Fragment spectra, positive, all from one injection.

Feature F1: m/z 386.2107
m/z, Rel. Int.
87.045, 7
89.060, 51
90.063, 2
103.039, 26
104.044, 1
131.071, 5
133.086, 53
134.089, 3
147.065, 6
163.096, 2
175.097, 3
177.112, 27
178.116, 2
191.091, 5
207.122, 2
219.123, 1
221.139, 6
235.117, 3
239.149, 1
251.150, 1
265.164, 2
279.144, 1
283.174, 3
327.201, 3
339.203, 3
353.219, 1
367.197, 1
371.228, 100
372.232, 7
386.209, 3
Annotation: Likely magnesium adduct ion: MgC13H34N2O9+. Observed at 163 s.

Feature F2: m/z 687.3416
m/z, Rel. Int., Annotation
89.060, 1, 
133.087, 1, 
415.256, 2, C18H39O10+
443.210, 1, 
504.308, 1, 
505.309, 1, 
525.289, 28, C22H46NaO12+
526.293, 7, 
527.293, 2, 
684.338, 1, 
684.394, 2, 
687.341, 100, precursor
Annotation: Ion C28H56NaO17+, likely [M+Na]+ of C28H56O17; structure open. Observed at 171 s.
Chance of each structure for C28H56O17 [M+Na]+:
OCCOCCOCCOCCOCCOCCOCCOCCOCCOCCOCCOC1OC(CO)C(O)C(O)C1O (in silico) 0.18
other 0.82

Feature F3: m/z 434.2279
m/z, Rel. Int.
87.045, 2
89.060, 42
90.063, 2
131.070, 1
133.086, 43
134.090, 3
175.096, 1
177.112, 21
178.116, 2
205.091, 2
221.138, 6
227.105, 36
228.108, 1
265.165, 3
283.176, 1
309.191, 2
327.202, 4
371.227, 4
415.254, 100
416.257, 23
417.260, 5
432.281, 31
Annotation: By mass alone: 89.060 C4H9O2+. Often a marker: 89.060 (polyethylene glycol unit); isomers are possible. Observed at 167 s.

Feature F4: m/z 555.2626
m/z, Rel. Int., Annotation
99.092, 2, 
100.078, 1, 
106.066, 3, 
115.085, 1, 
117.103, 1, 
128.053, 1, 
143.082, 1, 
147.094, 1, 
160.044, 1, 
174.059, 1, 
175.087, 1, 
189.070, 1, 
209.091, 1, 
248.140, 2, 
276.133, 2, 
279.114, 1, 
307.112, 2, 
320.126, 1, 
324.137, 6, 
325.140, 1, 
333.088, 1, 
350.122, 1, 
373.232, 1, 
393.210, 46, C16H34NaO9+
394.215, 9, 
395.217, 2, 
438.220, 1, 
466.209, 2, 
467.217, 1, 
492.190, 1, 
555.263, 100, precursor
Annotation: Ion C22H44NaO14+, likely [M+Na]+ of C22H44O14; structure open. A better scan would help confirm this. Observed at 159 s.
Chance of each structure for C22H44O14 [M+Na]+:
OCCOCCOCCOCCOCCOCCOCCOCCOC1OC(CO)C(O)C(O)C1O (in silico) 0.13
other 0.87

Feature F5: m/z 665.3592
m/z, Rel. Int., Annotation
87.044, 2, 
89.059, 31, C4H9O2+
90.064, 3, 
131.057, 1, 
133.086, 40, 
134.095, 1, 
145.049, 1, 
146.027, 2, 
177.112, 12, C8H17O4+
188.069, 2, 
210.089, 1, 
221.140, 3, 
222.096, 2, 
227.111, 2, 
228.066, 1, 
249.116, 3, 
265.169, 2, 
266.144, 2, 
283.176, 2, 
309.190, 2, 
355.224, 1, 
400.192, 2, 
407.225, 2, 
415.262, 3, 
417.226, 3, 
459.284, 8, 
460.281, 4, 
472.440, 2, 
502.230, 1, 
503.188, 2, 
503.306, 100, C22H47O12+
504.217, 1, 
504.309, 25, 
505.315, 6, 
618.358, 2, 
619.370, 1, 
Annotation: Ion C28H57O17+, likely [M+H]+ of C28H56O17; structure open. Another ion of the same compound would help confirm this. Observed at 172 s.

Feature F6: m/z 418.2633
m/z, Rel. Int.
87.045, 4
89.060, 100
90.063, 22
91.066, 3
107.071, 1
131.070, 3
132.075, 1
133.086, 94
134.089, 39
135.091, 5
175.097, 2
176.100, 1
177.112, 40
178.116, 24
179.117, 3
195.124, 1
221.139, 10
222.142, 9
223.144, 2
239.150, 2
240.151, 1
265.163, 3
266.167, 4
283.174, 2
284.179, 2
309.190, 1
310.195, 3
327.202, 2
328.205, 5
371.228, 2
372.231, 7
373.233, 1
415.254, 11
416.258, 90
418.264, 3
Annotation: By mass alone: 89.060 C4H9O2+. Often a marker: 89.060 (polyethylene glycol unit); isomers are possible. Observed at 169 s.

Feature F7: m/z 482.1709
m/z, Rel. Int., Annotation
106.065, 29, C7H8N+
128.054, 16, C6H10NS+
130.068, 3, 
132.081, 5, C9H10N+
134.060, 3, 
146.027, 3, 
147.092, 9, C9H11N2+
151.088, 5, C8H11N2O+
160.044, 9, 
174.059, 28, C7H12NO2S+
175.087, 12, C10H11N2O+
189.068, 11, 
191.084, 13, 
216.087, 4, C9H14NO5+
218.093, 3, 
220.110, 8, 
248.104, 11, C12H14N3O3+
261.104, 6, 
262.090, 3, 
264.098, 8, C12H14N3O4+
278.129, 3, 
279.118, 5, C10H19N2O7+
289.101, 3, 
292.095, 5, 
304.112, 3, 
307.110, 27, C13H17N5O2S+•
308.111, 4, 
324.137, 100, C15H22N3O3S+
325.142, 17, 
326.134, 5, C18H20N3OS+
350.117, 20, C16H20N3O4S+
351.123, 5, 
410.187, 7, C18H28N5O4S+
438.181, 16, C19H28N5O5S+
439.183, 3, 
482.172, 87, precursor
Annotation: Ion C20H28N5O7S+, likely [M+H]+ of C20H27N5O7S; structure open. Observed at 159 s.

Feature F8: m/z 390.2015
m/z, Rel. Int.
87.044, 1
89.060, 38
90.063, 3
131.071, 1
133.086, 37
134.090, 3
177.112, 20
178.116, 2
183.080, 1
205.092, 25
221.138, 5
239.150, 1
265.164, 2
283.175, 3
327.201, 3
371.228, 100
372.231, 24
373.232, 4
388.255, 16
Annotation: By mass alone: 89.060 C4H9O2+. Often a marker: 89.060 (polyethylene glycol unit); isomers are possible. Observed at 161 s.

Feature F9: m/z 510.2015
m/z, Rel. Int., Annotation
89.107, 3, 
99.092, 25, C5H11N2+
100.076, 8, C5H10NO+
106.066, 45, C7H8N+
115.087, 9, C5H11N2O+
117.103, 19, C5H13N2O+
128.052, 9, 
132.083, 3, 
143.083, 8, 
147.091, 7, C9H11N2+
151.086, 5, C8H11N2O+
160.042, 10, C6H10NO2S+
174.059, 22, C7H12NO2S+
175.058, 3, 
175.088, 8, C10H11N2O+
189.069, 7, C7H13N2O2S+
191.086, 8, 
216.083, 4, 
248.141, 18, C13H18N3O2+
261.107, 6, 
276.134, 27, C14H18N3O3+
277.136, 3, 
278.135, 3, 
279.114, 9, 
307.110, 22, C13H17N5O2S+•
308.113, 5, 
324.137, 100, 
325.141, 14, 
326.132, 5, C18H20N3OS+
350.117, 16, C16H20N3O4S+
438.217, 25, C20H32N5O4S+
439.223, 7, 
448.201, 9, C21H30N5O4S+
466.209, 30, 
467.212, 8, 
510.203, 16, precursor
Annotation: Tentative composition C22H32N5O7S+. Observed at 165 s.

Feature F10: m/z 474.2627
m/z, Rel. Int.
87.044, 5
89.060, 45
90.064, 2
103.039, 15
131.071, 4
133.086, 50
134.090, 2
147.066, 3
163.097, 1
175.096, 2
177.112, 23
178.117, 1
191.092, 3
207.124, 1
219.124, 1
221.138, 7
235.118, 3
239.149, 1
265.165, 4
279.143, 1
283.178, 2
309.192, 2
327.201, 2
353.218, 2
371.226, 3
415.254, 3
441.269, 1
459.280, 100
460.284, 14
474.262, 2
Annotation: By mass alone: 103.039 C4H7O3+, 89.060 C4H9O2+. Often a marker: 89.060 (polyethylene glycol unit); isomers are possible. Observed at 176 s.

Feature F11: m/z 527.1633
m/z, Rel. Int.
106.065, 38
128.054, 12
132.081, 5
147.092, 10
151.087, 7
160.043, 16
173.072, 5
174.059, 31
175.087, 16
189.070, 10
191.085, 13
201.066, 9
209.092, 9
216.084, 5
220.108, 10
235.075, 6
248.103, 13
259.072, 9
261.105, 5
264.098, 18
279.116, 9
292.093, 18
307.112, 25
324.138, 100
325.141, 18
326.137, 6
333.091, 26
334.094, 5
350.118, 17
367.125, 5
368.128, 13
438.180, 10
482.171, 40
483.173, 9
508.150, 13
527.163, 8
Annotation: By mass alone: 151.087 C8H11N2O+, 147.092 C9H11N2+, 106.065 C7H8N+. Observed at 160 s.

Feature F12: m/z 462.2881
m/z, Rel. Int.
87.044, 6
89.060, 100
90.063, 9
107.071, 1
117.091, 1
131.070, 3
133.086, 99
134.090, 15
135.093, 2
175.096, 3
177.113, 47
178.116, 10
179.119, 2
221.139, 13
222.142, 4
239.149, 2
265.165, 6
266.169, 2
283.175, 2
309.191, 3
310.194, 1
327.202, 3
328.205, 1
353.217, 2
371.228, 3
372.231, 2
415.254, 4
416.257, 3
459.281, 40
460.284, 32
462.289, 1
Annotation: By mass alone: 89.060 C4H9O2+, 87.044 C4H7O2+. Often a marker: 89.060 (polyethylene glycol unit); isomers are possible. Tentative formulas, best first: C23H44NO6S+ (58% of fragment height). Observed at 173 s.

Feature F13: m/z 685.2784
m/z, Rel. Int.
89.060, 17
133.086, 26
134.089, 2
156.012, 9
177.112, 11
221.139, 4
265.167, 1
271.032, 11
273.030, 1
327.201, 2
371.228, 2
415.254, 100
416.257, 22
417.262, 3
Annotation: By mass alone: 89.060 C4H9O2+. Often a marker: 89.060 (polyethylene glycol unit); isomers are possible. Observed at 166 s.

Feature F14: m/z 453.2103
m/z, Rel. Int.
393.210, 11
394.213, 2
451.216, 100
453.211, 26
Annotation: Ion formula C18H38KO10+; adduct and structure open. Another ion of the same compound would help confirm this. Some main peaks are unassigned, so the spectrum may be mixed. Observed at 169 s.

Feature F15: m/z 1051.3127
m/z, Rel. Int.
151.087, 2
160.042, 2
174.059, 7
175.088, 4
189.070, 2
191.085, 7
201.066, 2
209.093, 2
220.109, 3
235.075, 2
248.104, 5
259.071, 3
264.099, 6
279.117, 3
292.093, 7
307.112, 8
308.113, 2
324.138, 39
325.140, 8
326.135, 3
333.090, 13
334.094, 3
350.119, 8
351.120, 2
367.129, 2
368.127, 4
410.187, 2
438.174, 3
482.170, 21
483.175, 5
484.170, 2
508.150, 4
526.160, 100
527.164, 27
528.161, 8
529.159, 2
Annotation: Tentative composition C42H55N10O18S2+. Some main peaks are unassigned, so the spectrum may be mixed. Observed at 160 s.

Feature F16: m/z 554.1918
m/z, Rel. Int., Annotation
99.092, 25, C5H11N2+
100.076, 7, C5H10NO+
106.065, 39, C7H8N+
115.087, 8, C5H11N2O+
117.102, 18, C5H13N2O+
128.053, 7, C6H10NS+
143.082, 6, C6H11N2O2+
147.092, 6, C9H11N2+
160.043, 8, C6H10NO2S+
174.059, 16, C7H12NO2S+
175.087, 11, C10H11N2O+
189.069, 6, 
191.085, 6, 
217.064, 5, 
248.139, 22, C13H18N3O2+
276.134, 40, C14H18N3O3+
277.138, 6, 
279.117, 6, 
292.128, 4, 
307.111, 17, C15H19N2O3S+
320.125, 9, 
324.138, 100, C15H22N3O3S+
325.141, 19, 
326.138, 5, 
333.090, 9, 
350.116, 11, 
368.128, 8, C16H22N3O5S+
438.217, 19, C20H32N5O4S+
439.220, 4, 
448.202, 6, C21H30N5O4S+
466.212, 31, C21H32N5O5S+
467.215, 8, 
482.207, 7, C21H32N5O6S+
492.191, 12, C22H30N5O6S+
510.202, 6, C22H32N5O7S+
554.192, 14, precursor
Annotation: Ion C23H32N5O9S+, likely [M+H]+ of C23H31N5O9S; structure open. Observed at 164 s.
Chance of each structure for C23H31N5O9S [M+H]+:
CCN(CCNC(=O)NC(C(=O)NC(C(=O)O)C1NC(C(=O)O)C(C)(C)S1)c1ccccc1)C(=O)C(=O)O 0.28
other 0.72

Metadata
Organism or sample type: Homo sapiens
Mass spectrometer: maXis impact HD
This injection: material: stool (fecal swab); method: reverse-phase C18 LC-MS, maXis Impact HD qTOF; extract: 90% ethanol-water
Project: American Gut Phase 1 - Metabolomics
